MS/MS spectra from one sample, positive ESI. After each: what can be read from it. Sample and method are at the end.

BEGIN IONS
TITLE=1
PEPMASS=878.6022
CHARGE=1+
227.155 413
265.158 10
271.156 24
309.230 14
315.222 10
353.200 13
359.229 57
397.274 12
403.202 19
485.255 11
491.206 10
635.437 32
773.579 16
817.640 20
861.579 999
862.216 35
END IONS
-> [M+NH4]+ of C42H84O17; probably CCCCCCCCCCCC(=O)OCCOCCOCCOCCOCCOCCOCCOCCOCCOCCOCCOCCOCCOCCOCCO or a near isomer. Likely class: Fatty Acyls. This scan alone may not settle the call. Observed at 818 s.
Ranked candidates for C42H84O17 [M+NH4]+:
- CCCCCCCCCCCC(=O)OCCOCCOCCOCCOCCOCCOCCOCCOCCOCCOCCOCCOCCOCCOCCO (71%)
- other (29%)

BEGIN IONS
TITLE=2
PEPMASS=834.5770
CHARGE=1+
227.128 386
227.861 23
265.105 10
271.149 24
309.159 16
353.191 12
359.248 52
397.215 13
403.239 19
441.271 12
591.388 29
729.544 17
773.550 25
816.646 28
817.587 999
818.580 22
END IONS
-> Ion formula probably C40H84NO16+. This scan alone may not settle the call. Much of the strong signal is not assigned to this ion. Observed at 823 s.

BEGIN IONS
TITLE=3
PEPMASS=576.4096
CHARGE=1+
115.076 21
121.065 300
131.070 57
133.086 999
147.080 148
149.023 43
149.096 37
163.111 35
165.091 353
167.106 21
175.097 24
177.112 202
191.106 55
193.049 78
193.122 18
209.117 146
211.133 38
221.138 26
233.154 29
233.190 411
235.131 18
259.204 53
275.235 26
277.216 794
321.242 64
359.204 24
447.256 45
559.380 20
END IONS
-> Fragments: 277.216 C18H29O2+, 233.190 C16H25O+, 165.091 C10H13O2+, 133.086 C6H13O3+. [M+NH4]+ of C30H54O9; best candidate, uncertain: Anapoe-X-114, CC(C)(C)CC(C)(C)c1ccc(OCCOCCOCCOCCOCCOCCOCCOCCO)cc1. Likely class: Benzene and substituted derivatives. Observed at 823 s.
Ranked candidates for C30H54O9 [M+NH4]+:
- Anapoe-X-114, CC(C)(C)CC(C)(C)c1ccc(OCCOCCOCCOCCOCCOCCOCCOCCO)cc1 (61%)
- other (39%)

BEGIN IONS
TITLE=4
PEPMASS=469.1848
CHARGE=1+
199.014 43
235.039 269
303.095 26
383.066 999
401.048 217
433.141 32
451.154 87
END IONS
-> Ion formula probably C26H29O8+. This scan alone may not settle the call. Much of the strong signal is not assigned to this ion. Observed at 821 s.

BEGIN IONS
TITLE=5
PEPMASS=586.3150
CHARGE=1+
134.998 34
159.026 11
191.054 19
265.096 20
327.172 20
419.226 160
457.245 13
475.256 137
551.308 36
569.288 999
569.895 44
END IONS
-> C36H44NO6+; most likely C36H40O6 as [M+NH4]+. No structure assigned. Likely class: Benzene and substituted derivatives. This scan alone may not settle the call. Observed at 822 s.
Ranked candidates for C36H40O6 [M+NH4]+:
- CC(C)(c1ccc(O)cc1)c1ccc(OCC(O)COc2ccc(C(C)(C)c3ccc(OCC4CO4)cc3)cc2)cc1 (35%)
- CC1(C)c2ccc(cc2)OCC(O)COc2ccc(cc2)C(C)(C)c2ccc(cc2)OCC(O)COc2ccc1cc2 (29%)
- other (36%)

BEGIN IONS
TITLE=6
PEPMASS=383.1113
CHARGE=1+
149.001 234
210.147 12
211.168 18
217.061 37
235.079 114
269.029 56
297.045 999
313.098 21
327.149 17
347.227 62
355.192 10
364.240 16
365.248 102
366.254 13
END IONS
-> Ion formula probably C21H19O7+. This ion alone may not settle the call. Much of the strong signal is not assigned to this ion. Observed at 827 s.

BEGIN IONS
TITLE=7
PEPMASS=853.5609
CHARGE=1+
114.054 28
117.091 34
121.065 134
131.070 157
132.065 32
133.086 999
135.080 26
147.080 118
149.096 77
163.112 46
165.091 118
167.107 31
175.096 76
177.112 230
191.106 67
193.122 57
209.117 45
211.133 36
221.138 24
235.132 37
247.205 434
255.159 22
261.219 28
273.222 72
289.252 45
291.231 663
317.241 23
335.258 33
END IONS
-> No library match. Formula: undetermined. Fragments with one fitting formula: 149.096 C10H13O+, 131.070 C6H11O3+, 121.065 C8H9O+. Observed at 828 s.

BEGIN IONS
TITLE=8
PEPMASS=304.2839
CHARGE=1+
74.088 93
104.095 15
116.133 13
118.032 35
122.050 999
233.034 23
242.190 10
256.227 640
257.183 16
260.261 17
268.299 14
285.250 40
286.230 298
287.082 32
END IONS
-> Ion formula probably C17H38NO3+. This scan alone may not settle the call. Much of the strong signal is not assigned to this ion. Observed at 829 s.

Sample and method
Organism or sample type: Homo sapiens
Mass spectrometer: LTQ Orbitrap Velos
Preparation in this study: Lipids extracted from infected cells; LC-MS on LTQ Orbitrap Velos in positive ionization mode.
Run details: dose: MOI 5; strain: 2B4; material: cells; treatment: icSARS-CoV delta ORF6 mutant infection; time: 48 h post-infection; method: lipidomics, positive ionization, LTQ Orbitrap Velos
Title: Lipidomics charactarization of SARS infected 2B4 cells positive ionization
